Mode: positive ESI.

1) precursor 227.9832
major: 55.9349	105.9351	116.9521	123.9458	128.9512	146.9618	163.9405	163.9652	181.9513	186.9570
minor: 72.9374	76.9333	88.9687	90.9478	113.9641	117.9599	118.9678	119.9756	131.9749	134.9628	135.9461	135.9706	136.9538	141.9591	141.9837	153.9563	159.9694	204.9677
Reads as inorganic or metal-containing ion. Retention 507 s.

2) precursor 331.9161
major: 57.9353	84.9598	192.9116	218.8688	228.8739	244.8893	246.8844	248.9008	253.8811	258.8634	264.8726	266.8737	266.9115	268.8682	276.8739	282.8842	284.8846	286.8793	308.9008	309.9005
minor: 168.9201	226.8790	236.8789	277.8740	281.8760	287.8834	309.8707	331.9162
Reads as inorganic or metal-containing ion. Retention 510 s.

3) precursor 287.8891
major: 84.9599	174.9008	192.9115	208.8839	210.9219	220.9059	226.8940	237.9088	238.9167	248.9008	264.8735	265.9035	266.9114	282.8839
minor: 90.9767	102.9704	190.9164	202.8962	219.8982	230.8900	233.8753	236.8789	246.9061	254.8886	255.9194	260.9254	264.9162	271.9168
Reads as inorganic or metal-containing ion. Retention 511 s.

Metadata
Source: Mus musculus
Mass spectrometer: Q Exactive
Preparation in this study: Blood plasma untargeted LC-MS/MS on a Q Exactive.
Sample: material: blood plasma; time: 10 weeks
Project: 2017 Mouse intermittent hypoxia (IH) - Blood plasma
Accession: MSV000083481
